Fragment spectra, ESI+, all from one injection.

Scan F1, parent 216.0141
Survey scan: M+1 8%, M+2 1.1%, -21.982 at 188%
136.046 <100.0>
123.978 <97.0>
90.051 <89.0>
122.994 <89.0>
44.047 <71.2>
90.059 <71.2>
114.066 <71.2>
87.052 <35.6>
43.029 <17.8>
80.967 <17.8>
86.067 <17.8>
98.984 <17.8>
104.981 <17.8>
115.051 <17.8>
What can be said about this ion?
The ion is C4H8N3NaO4P+. Another ion of the same compound would help confirm this. Some main peaks are unassigned, so the spectrum may be mixed. Observed at 7.6 min.

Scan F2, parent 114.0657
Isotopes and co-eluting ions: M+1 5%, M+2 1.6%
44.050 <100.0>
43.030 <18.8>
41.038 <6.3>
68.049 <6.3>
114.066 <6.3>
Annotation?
[M+H]+ of C4H7N3O; a weak lead is Creatinine, CN1CC(=O)NC1=N or something close to it. (p = 0.70). Observed at 7.6 min.
Possible structures for C4H7N3O [M+H]+ (probability): 35% Creatinine, CN1CC(=O)NC1=N | 65% not listed
Peaks: 41.038: C3H5+ (loss of CH3N3O) | 44.050: C2H6N+ (loss of C2H2N2O) | 114.066: C4H8N3O+ (precursor)

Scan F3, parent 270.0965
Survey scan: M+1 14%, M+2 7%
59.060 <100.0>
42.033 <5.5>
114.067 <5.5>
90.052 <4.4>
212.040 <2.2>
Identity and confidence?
Low-mass fragments fit 59.060 C2H7N2+, 42.033 C2H4N+. Formula: undetermined. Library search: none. Observed at 7.6 min.

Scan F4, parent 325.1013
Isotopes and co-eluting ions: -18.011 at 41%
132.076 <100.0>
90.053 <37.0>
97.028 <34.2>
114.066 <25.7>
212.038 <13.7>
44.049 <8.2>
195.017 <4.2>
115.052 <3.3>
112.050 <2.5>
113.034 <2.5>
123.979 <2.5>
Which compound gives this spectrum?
Low-mass fragments fit 90.053 C3H8NO2+, 44.049 C2H6N+. Formula: undetermined. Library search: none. Observed at 7.6 min.

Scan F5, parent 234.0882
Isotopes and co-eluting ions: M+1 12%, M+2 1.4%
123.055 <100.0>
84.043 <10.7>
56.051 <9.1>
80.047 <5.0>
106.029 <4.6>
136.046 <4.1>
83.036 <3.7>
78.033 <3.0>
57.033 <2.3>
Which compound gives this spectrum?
Formula candidates: C11H12N3O3+ (74% of fragment height). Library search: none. Observed at 7.7 min.

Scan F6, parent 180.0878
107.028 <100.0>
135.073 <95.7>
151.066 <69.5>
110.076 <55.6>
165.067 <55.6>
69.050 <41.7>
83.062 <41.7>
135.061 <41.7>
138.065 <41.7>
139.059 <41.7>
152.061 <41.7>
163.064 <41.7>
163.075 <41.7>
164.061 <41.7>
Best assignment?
Best ion formula, uncertain: C7H10N5O+. This scan alone may not settle the call. Some main peaks are unassigned, so the spectrum may be mixed. Observed at 7.6 min.

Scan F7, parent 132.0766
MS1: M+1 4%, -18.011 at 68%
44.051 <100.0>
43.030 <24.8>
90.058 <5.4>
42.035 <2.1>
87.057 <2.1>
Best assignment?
The ion is C4H10N3O2+. Another ion of the same compound would help confirm this. Some main peaks are unassigned, so the spectrum may be mixed. Observed at 7.6 min.

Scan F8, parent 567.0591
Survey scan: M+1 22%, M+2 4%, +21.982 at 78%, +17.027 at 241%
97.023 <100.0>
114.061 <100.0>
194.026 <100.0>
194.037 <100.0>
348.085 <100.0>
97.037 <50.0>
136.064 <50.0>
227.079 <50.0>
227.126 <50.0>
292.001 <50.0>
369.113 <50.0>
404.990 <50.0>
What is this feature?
The ion is C15H25N2O17P2+. Likely class: Pyrimidine nucleotides. This scan alone may not settle the call. (p = 0.97). Observed at 7.6 min.
Peaks: 227.126: C12H19O4+ | 292.001: C12H7NO6P+ | 348.085: C13H19NO8P+ | 369.113: C12H21N2O11+

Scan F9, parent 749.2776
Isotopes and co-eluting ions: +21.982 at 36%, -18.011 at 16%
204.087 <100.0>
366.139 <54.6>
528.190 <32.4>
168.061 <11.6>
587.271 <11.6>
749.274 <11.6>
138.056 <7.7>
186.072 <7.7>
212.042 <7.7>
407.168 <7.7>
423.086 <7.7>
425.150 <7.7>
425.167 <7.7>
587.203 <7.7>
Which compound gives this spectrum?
C28H49N2O21+; most likely C28H48N2O21 as [M+H]+. No structure assigned. This scan alone may not settle the call. (p = 0.83). Observed at 7.6 min.
Peaks: 204.087: C8H14NO5+ | 366.139: C14H24NO10+ | 423.086: C14H19N2O13+ | 425.150: C13H29O15+ | 425.167: C17H29O12+ | 528.190: C20H34NO15+ | 749.274: C28H49N2O21+ (precursor)

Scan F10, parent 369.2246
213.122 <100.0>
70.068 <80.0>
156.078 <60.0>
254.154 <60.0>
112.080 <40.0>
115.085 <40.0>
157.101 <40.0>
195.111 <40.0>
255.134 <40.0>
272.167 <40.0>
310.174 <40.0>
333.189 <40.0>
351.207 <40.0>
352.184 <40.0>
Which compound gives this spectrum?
Low-mass fragments fit 157.101 C12H13+, 115.085 C5H11N2O+. Formula: undetermined. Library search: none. Observed at 7.7 min.

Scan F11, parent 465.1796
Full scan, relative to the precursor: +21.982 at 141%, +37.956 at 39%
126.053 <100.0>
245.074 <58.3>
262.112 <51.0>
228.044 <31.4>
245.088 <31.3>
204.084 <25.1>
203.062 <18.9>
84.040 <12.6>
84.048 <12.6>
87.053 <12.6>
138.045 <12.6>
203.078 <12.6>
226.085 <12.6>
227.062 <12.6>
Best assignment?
Best ion formula, uncertain: C17H29N4O11+. This scan alone may not settle the call. (p = 0.79). Observed at 7.7 min.
Possible structures for C17H28N4O11 [M+H]+ (probability): 7% CC(=O)NC1C(OCCn2c(=O)n(CCO)c(=O)n(CCO)c2=O)OC(CO)C(O)C1O | 4% CC(=O)NC1C(NC(=O)CC(N)C(=O)NC(CCC(=O)O)C(=O)O)OC(CO)C(O)C1O (in silico) | 89% not listed
Peaks: 203.078: C6H11N4O4+ | 226.085: C14H12NO2+ | 227.062: C4H11N4O7+

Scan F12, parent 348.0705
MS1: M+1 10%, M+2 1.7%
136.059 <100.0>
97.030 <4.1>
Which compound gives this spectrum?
[M+H]+ of C10H14N5O7P; best candidate, uncertain: adenosine 5'-monophosphate, Nc1ncnc2c1ncn2C1OC(COP(=O)(O)O)C(O)C1O. Likely class: Purine nucleotides. (p = 0.69). Observed at 7.6 min.
Possible structures for C10H14N5O7P [M+H]+ (probability): 69% adenosine 5'-monophosphate, Nc1ncnc2c1ncn2C1OC(COP(=O)(O)O)C(O)C1O | 4% 2'-Adenylic acid, Nc1ncnc2c1ncn2C1OC(CO)C(O)C1OP(=O)(O)O | 3% 3'-AMP, Nc1ncnc2c1ncn2C1OC(CO)C(OP(=O)(O)O)C1O | 24% not listed
Peaks: 136.059: C4H10NO4+

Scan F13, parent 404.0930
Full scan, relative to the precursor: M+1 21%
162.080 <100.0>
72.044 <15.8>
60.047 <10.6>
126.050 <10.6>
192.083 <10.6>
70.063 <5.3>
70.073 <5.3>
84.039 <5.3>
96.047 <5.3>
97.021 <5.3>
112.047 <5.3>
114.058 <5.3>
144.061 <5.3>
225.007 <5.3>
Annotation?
C12H23NO12P+; most likely C12H22NO12P as [M+H]+. No structure assigned. (p = 0.71). Observed at 7.7 min.
Possible structures (probability): 49% 6-(alpha-glucosaminyl)-1D-myo-inositol 1,2-cyclic phosphate, NC1C(OC2C(O)C(O)C(O)C3OP(=O)(O)OC23)OC(CO)C(O)C1O as [M+H]+ | 9% NC1C(OC2C(O)C(O)C(O)C(O)C2OP(=O)(O)O)OC(CO)C(O)C1O as [M+H-H2O]+ | 42% not listed
Peaks: 72.044: C3H6NO+

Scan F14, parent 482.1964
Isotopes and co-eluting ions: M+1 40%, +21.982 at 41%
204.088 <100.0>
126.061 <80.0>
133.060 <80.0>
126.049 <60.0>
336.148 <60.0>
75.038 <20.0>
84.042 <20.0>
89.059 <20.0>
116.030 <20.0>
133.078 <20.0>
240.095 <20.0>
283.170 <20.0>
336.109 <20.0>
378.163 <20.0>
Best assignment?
The ion is C18H32N3O12+. This scan alone may not settle the call. Observed at 7.7 min.

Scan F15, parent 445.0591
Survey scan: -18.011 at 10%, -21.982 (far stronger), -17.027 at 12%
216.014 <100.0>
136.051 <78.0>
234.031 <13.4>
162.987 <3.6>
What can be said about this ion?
Best ion formula, uncertain: C8H20N6NaO10P2+. (p = 0.84). Observed at 7.6 min.
Possible structures for C4H10N3O5P [2M+Na]+ (probability): 30% Phosphocreatine, CN(CC(=O)O)C(=N)NP(=O)(O)O | 70% not listed

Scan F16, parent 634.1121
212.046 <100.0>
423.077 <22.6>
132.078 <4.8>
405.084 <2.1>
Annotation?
Formula: undetermined. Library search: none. Observed at 7.6 min.

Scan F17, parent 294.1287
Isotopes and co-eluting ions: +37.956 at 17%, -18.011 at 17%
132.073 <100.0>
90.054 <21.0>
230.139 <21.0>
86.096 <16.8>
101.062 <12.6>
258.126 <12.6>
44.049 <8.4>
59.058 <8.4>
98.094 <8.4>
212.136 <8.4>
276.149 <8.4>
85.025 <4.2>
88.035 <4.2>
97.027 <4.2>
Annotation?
Low-mass fragments fit 90.054 C3H8NO2+, 86.096 C5H12N+, 44.049 C2H6N+. Formula: undetermined. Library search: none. Observed at 7.6 min.

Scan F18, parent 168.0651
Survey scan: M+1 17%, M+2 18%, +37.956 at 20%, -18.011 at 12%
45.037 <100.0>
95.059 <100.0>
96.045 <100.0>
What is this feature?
Best ion formula, uncertain: C8H10NO3+. Another ion of the same compound would help confirm this. Observed at 7.7 min.

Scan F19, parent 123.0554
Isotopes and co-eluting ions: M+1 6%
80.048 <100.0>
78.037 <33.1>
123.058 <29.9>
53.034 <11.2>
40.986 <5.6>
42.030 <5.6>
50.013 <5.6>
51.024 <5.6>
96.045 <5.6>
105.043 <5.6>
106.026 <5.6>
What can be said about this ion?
The ion is C6H7N2O+. This scan alone may not settle the call. Some main peaks are unassigned, so the spectrum may be mixed. Observed at 7.7 min.

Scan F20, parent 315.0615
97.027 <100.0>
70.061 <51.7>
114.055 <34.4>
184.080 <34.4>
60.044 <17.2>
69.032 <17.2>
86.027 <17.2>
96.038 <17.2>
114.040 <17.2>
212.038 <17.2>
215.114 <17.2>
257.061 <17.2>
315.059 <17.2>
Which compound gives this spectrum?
Low-mass fragments fit 114.055 C5H8NO2+, 60.044 C2H6NO+. Formula: undetermined. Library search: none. The spectrum may be mixed. Observed at 7.7 min.

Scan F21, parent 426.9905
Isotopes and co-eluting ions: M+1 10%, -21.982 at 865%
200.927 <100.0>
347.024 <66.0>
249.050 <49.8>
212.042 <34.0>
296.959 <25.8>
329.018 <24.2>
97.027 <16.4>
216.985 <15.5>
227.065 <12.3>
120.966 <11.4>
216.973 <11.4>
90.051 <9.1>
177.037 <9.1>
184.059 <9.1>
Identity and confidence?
The ion is C9H14N2NaO12P2+. Another ion of the same compound would help confirm this. Observed at 7.6 min.

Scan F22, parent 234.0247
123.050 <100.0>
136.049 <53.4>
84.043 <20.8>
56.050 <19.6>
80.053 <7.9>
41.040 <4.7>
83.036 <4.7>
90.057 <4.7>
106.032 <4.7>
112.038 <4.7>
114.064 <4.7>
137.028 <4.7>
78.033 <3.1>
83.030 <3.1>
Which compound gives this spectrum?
The ion is C4H10N3NaO5P+. Another ion of the same compound would help confirm this. The spectrum may be mixed. Observed at 7.6 min.

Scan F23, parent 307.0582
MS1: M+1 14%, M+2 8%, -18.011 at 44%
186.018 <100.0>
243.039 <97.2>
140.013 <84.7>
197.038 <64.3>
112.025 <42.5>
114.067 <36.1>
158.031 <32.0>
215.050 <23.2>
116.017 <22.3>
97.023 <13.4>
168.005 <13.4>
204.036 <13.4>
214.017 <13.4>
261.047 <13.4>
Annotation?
C10H15N2O7S+; most likely C10H14N2O7S as [M+H]+. No structure assigned. Likely class: Carboxylic acids and derivatives. This scan alone may not settle the call. (p = 0.91). Observed at 7.6 min.
Peaks: 112.025: CH6NO5+ | 116.017: C4H6NOS+ | 197.038: C8H9N2O2S+ | 214.017: C8H8NO4S+ (loss of C2H7NO3)

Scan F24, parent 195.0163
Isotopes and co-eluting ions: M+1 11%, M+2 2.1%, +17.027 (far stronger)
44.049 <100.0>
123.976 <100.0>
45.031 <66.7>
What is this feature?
The ion is C4H8N2O5P+. Another ion of the same compound would help confirm this. Some main peaks are unassigned, so the spectrum may be mixed. Observed at 7.6 min.

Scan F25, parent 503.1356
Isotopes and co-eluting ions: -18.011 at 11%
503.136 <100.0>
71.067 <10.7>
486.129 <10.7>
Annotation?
Best ion formula, uncertain: C17H28KN4O11+. Another ion of the same compound would help confirm this. Observed at 7.7 min.

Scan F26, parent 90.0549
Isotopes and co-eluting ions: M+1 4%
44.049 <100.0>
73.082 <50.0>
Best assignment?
Best ion formula, uncertain: C3H8NO2+. May be an in-source fragment. (p = 0.83). Observed at 7.6 min.
Peaks: 44.049: C2H6N+ (loss of CH2O2)

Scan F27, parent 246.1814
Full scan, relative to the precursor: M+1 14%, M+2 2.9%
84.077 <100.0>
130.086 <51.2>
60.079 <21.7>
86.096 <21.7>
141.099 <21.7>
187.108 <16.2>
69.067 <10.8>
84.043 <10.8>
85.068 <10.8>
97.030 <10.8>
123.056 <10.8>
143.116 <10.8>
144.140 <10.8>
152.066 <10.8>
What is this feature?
Best ion formula, uncertain: C11H24N3O3+. This scan alone may not settle the call. Observed at 7.7 min.

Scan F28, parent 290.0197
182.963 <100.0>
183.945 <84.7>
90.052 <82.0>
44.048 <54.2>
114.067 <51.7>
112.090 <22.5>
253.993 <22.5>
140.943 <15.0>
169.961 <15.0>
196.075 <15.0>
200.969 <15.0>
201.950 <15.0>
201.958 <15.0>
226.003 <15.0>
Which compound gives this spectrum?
Mass differences fit CH2O2 + H2O to 226.003. Formula: undetermined. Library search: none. Observed at 7.6 min.

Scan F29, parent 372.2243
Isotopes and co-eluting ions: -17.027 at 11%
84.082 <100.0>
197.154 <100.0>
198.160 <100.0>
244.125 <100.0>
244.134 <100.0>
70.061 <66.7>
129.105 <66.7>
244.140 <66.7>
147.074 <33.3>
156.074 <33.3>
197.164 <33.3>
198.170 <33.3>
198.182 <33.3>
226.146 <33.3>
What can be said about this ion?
Best ion formula, uncertain: C16H30N5O5+. The call may need more than this one scan. (p = 0.80). Observed at 7.7 min.
Possible structures for C16H29N5O5 [M+H]+ (probability): 16% CC(N)C(=O)NCC(=O)N1CCCC1C(=O)NC(CCCCN)C(=O)O (in silico) | 84% not listed
Peaks: 84.082: C5H10N+ | 197.154: C12H21O2+ | 197.164: C11H21N2O+ | 198.160: C10H20N3O+ | 198.170: C9H20N5+ | 244.140: C9H18N5O3+

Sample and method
Organism: Homo sapiens
Mass spectrometer: ABI Sciex 6600 TripleTOF
Material: Cultured cells
Genotype: circLARP2 knockout
Strain: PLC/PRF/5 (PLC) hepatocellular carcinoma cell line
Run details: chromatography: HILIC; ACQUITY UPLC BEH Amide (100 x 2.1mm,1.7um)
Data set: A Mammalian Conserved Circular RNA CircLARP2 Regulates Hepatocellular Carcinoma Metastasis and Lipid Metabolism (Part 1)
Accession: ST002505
